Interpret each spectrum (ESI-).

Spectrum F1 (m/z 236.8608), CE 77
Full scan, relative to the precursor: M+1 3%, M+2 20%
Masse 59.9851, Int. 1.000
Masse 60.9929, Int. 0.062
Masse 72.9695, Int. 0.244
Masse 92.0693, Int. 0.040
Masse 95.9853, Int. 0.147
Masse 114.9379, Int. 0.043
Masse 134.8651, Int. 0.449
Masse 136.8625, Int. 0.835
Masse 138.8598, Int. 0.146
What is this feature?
Likely inorganic or metal-containing ion. RT 1169 s.

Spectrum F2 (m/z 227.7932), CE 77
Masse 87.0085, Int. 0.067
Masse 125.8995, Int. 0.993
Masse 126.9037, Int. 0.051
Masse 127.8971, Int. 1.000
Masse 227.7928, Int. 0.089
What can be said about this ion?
Likely inorganic or metal-containing ion. RT 1170 s.

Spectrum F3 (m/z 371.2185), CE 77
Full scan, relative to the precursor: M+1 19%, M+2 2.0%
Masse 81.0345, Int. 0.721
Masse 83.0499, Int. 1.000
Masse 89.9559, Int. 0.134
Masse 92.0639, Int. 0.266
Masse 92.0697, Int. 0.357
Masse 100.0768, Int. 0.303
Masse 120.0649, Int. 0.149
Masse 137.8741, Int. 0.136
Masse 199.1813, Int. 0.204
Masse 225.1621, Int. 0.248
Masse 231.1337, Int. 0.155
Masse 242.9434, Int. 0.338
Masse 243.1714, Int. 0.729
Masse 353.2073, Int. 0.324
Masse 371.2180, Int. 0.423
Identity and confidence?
Tentatively O=C(O)CCCCC(=O)NCCCCCCNC(=O)CCCCC(=O)O or a related isomer (C18H32N2O6, [M-H]-). RT 1170 s.
Assigned peaks: m/z 81.0345 C5H5O- | m/z 83.0499 C5H7O- | m/z 92.0639 C7H8-• | m/z 100.0768 C5H10NO- | m/z 199.1813 C11H23N2O- | m/z 231.1337 C10H19N2O4- | m/z 243.1714 C12H23N2O3- | m/z 353.2073 C18H29N2O5- | m/z 371.2180 precursor
Possible structures for C18H32N2O6 [M-H]- (probability): O=C(O)CCCCC(=O)NCCCCCCNC(=O)CCCCC(=O)O, p=45% | something else, p=55%

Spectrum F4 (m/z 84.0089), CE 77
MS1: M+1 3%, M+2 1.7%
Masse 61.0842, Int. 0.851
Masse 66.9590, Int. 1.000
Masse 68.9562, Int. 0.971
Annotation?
Tentative composition C3H2NO2-. RT 1172 s.

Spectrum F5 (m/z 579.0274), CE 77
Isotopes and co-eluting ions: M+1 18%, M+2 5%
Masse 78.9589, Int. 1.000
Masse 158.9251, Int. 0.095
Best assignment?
Likely Uridine 5'-diphosphoglucuronic acid, O=C(O)C1OC(OP(=O)(O)OP(=O)(O)OCC2OC(n3ccc(=O)[nH]c3=O)C(O)C2O)C(O)C(O)C1O or a close isomer (C15H22N2O18P2, [M-H]-). Class: Pyrimidine nucleotides. RT 1175 s.
Assigned peaks: m/z 78.9589 O3P-
Possible structures for C15H22N2O18P2 [M-H]- (probability): Uridine 5'-diphosphoglucuronic acid, O=C(O)C1OC(OP(=O)(O)OP(=O)(O)OCC2OC(n3ccc(=O)[nH]c3=O)C(O)C2O)C(O)C(O)C1O, p=82% | something else, p=18%

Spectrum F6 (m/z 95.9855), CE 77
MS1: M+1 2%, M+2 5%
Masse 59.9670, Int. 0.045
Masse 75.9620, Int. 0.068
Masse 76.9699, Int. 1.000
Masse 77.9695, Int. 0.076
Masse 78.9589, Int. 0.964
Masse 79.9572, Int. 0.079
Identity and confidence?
Likely inorganic or metal-containing ion. RT 1176 s.

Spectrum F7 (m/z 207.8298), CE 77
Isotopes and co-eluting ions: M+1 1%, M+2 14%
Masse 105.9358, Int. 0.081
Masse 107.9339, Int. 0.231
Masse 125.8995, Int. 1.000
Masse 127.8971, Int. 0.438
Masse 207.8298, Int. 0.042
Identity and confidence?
Likely inorganic or metal-containing ion. RT 1177 s.

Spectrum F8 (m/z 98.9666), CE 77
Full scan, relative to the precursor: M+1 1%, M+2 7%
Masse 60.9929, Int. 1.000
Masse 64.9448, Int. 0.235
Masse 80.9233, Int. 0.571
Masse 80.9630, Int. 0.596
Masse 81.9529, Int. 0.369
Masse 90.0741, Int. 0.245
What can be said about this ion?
Likely inorganic or metal-containing ion. RT 1179 s.

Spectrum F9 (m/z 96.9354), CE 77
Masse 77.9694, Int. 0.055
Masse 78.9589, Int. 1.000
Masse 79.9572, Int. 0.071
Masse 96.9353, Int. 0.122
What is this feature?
Likely inorganic or metal-containing ion. The spectrum may be mixed. RT 1179 s.

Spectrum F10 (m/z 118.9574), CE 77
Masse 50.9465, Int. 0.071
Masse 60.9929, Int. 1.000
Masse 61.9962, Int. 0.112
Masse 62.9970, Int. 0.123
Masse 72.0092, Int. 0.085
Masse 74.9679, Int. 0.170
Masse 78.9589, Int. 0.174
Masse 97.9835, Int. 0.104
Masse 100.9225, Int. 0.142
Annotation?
No confident match or formula. The spectrum may be mixed. RT 1179 s.

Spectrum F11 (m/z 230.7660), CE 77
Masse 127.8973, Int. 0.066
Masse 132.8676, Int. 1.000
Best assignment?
Likely inorganic or metal-containing ion. RT 1180 s.

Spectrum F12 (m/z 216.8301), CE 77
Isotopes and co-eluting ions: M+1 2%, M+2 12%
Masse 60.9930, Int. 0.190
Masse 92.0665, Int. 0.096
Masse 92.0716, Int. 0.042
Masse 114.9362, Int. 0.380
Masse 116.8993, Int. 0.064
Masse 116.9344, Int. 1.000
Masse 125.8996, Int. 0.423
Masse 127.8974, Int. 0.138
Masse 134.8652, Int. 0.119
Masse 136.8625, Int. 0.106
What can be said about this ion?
Likely inorganic or metal-containing ion. RT 1180 s.

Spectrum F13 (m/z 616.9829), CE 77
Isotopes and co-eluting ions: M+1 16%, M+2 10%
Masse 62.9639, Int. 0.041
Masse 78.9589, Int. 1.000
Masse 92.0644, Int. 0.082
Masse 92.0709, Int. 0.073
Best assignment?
Likely inorganic or metal-containing ion. RT 1181 s.

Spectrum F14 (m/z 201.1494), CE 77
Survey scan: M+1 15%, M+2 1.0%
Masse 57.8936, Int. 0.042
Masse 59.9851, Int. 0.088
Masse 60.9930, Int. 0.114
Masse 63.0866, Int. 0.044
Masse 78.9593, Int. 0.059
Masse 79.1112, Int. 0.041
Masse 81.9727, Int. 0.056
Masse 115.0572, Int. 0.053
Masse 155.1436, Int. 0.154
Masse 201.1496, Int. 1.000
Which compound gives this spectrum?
Tentative composition C11H21O3-. RT 1184 s.
Assigned peaks: m/z 60.9930 CHO3- | m/z 155.1436 C10H19O- | m/z 201.1496 precursor

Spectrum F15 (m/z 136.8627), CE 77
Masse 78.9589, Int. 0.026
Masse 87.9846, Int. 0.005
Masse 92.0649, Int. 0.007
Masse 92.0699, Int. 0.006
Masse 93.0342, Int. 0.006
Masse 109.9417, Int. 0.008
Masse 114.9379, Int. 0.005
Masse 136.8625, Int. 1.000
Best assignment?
Likely inorganic or metal-containing ion. RT 1186 s.

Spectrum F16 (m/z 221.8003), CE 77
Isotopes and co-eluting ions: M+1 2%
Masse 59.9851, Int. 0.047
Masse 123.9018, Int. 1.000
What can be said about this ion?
Likely inorganic or metal-containing ion. RT 1187 s.

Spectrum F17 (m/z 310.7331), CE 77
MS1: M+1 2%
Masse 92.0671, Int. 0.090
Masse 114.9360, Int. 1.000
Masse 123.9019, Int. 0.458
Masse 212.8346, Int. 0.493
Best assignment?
Likely inorganic or metal-containing ion. RT 1187 s.

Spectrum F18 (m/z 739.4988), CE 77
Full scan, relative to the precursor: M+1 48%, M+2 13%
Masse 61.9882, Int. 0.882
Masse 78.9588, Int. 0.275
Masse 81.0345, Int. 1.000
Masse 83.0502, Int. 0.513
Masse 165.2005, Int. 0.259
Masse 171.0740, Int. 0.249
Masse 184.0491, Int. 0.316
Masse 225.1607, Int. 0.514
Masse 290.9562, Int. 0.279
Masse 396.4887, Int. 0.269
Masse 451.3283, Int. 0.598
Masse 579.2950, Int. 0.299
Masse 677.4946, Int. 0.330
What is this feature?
Unknown. RT 1192 s.

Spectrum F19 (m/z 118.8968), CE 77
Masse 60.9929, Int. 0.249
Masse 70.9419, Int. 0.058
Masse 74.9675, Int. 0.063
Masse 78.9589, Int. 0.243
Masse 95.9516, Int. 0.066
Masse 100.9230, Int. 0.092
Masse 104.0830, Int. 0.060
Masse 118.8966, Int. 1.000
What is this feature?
Likely inorganic or metal-containing ion. The spectrum may be mixed. RT 1196 s.

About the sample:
Acquired on: Thermo Q Exactive Orbitrap
Run type: pooled QC
Method: MS/MS negative mode
Run details: material: Cultured cells; chromatography: HILIC; SeQuant ZIC-pHILIC (150 x 4.2 mm, 5 um)
Project: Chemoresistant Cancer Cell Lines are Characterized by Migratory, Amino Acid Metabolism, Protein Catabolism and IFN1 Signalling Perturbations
